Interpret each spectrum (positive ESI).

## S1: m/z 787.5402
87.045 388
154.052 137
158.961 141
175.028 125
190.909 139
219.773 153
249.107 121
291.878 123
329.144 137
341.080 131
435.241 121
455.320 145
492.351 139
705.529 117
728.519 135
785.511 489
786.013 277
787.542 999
Fragments with one fitting formula: 87.045 C4H7O2+. No confident formula. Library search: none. Retention 637 s.

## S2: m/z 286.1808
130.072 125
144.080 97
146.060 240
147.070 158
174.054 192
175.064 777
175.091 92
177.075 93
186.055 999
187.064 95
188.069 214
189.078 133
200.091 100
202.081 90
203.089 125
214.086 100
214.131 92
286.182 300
Ion C18H24NO2+, likely [M+H]+ of C18H23NO2; structure open. A better scan would help confirm this. (p = 0.84). Retention 646 s.
Chance of each structure for C18H23NO2 [M+H]+: 17% 1-hydroxy-2-(non-1-en-1-yl)quinolin-4-one, CCCCCCCC=Cc1cc(=O)c2ccccc2n1O | 83% not listed
Peak assignments: m/z 144.080 C10H10N+ | m/z 146.060 C9H8NO+ | m/z 174.054 C10H8NO2+ | m/z 186.055 C11H8NO2+ | m/z 188.069 C11H10NO2+ (C7H14 lost) | m/z 214.086 C13H12NO2+ (C5H12 lost) | m/z 286.182 C18H24NO2+ precursor

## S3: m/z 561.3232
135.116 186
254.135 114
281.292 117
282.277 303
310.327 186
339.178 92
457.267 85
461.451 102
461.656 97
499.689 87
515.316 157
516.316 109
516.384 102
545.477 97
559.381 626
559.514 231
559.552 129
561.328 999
Mass differences fit CH2O2 to 515.316. Fragments with one fitting formula: 135.116 C10H15+. No confident formula. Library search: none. Retention 700 s.

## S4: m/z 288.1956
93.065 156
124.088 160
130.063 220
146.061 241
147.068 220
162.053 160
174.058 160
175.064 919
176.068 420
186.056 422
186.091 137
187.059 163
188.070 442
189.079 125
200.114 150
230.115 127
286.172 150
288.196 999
Ion formula C18H26NO2+; adduct and structure open. Retention 622 s.

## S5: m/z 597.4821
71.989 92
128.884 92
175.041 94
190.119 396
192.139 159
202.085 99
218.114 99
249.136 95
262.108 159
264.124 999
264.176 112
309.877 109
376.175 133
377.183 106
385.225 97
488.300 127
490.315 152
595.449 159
Best ion formula, uncertain: C34H65N2O6+. This ion alone may not settle the call. (p = 0.68). Retention 624 s.
Peak assignments: m/z 192.139 C12H18NO+ | m/z 202.085 C12H12NO2+ | m/z 249.136 C17H17N2+ | m/z 262.108 C14H16NO4+ | m/z 264.124 C14H18NO4+

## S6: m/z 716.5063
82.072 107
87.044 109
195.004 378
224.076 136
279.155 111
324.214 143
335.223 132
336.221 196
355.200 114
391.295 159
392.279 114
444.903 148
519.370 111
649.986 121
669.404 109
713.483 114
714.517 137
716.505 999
Fragments with one fitting formula: 87.044 C4H7O2+. No confident formula. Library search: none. Retention 655 s.

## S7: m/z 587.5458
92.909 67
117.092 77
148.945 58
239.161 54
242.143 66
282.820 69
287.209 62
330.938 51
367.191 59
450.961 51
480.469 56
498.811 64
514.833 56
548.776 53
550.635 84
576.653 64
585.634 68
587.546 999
Best ion formula, uncertain: C36H72N2NaO2+. This ion alone may not settle the call. Retention 656 s.

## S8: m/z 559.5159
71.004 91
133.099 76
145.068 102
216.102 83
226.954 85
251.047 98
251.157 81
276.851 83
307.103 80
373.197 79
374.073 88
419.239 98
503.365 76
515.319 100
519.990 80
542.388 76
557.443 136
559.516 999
Best ion formula, uncertain: C34H68N2NaO2+. This ion alone may not settle the call. Retention 625 s.

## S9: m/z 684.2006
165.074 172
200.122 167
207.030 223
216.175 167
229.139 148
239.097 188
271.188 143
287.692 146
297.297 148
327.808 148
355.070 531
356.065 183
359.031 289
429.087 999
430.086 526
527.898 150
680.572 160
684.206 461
Reads as siloxane background ion. A better scan would help confirm this. (p = 0.93). Retention 683 s.

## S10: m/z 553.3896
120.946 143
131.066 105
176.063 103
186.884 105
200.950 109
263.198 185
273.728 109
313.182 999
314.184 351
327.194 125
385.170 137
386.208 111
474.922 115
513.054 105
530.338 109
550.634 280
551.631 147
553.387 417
Best ion formula, uncertain: C33H54NaO5+. A better scan would help confirm this. Retention 653 s.

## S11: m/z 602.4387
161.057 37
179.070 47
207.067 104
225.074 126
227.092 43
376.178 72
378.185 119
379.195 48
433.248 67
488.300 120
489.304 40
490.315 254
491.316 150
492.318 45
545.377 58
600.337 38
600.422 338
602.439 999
Best ion formula, uncertain: C34H61NNaO6+. A better scan would help confirm this. (p = 0.72). Retention 619 s.
Peak assignments: m/z 161.057 C8H10NaO2+ | m/z 179.070 C10H11O3+ | m/z 227.092 C11H15O5+ | m/z 378.185 C18H29NNaO6+ | m/z 488.300 C26H43NNaO6+ | m/z 490.315 C26H45NNaO6+ | m/z 545.377 C31H54NaO6+ (C3H7N lost) | m/z 602.439 C34H61NNaO6+ precursor

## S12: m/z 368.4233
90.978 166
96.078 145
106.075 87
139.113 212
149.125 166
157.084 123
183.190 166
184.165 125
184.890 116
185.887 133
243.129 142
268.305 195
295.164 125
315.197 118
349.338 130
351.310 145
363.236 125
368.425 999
Best ion formula, uncertain: C25H54N+. A better scan would help confirm this. Some main peaks are unassigned, so the spectrum may be mixed. Retention 642 s.

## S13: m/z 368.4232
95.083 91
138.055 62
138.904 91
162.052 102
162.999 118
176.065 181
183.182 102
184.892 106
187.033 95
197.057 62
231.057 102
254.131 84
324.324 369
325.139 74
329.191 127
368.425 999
Best ion formula, uncertain: C25H54N+. A better scan would help confirm this. Some main peaks are unassigned, so the spectrum may be mixed. Retention 724 s.

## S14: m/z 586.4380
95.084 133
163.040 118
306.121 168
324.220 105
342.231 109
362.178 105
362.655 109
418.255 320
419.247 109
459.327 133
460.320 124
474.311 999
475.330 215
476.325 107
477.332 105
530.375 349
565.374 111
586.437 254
Best ion formula, uncertain: C38H56N3O2+. A better scan would help confirm this. (p = 0.71). Retention 707 s.
Peak assignments: m/z 306.121 C18H16N3O2+ | m/z 459.327 C32H43O2+ | m/z 460.320 C31H42NO2+ | m/z 474.311 C30H40N3O2+ | m/z 475.330 C31H43N2O2+ | m/z 476.325 C30H42N3O2+ | m/z 530.375 C34H48N3O2+ (C4H8 lost) | m/z 586.437 C38H56N3O2+ precursor

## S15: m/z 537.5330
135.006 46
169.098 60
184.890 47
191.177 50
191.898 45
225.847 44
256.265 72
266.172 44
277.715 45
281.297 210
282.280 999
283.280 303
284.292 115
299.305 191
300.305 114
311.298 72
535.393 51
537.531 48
Best ion formula, uncertain: C34H69N2O2+. A better scan would help confirm this. (p = 0.82). Retention 637 s.
Chance of each structure for C34H68N2O2 [M+H]+: 21% N-[2-(hexadecanoylamino)ethyl]hexadecanamide, CCCCCCCCCCCCCCCC(=O)NCCNC(=O)CCCCCCCCCCCCCCC | 4% 2-hexyl-N-[2-(2-hexyldecanoylamino)ethyl]decanamide, CCCCCCCCC(CCCCCC)C(=O)NCCNC(=O)C(CCCCCC)CCCCCCCC | 75% not listed
Peak assignments: m/z 191.177 C14H23+ | m/z 256.265 C16H34NO+ | m/z 281.297 C18H37N2+ | m/z 282.280 C18H36NO+ | m/z 284.292 C18H38NO+ | m/z 299.305 C18H39N2O+ | m/z 537.531 C34H69N2O2+ precursor

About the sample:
Organism listed for the study: Homo sapiens
MS platform: maXis
Preparation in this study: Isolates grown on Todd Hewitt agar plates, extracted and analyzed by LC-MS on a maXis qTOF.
Medium: Todd Hewitt agar
Material: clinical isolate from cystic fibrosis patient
Dataset: CF Strains Todd Hewitt Agar
MassIVE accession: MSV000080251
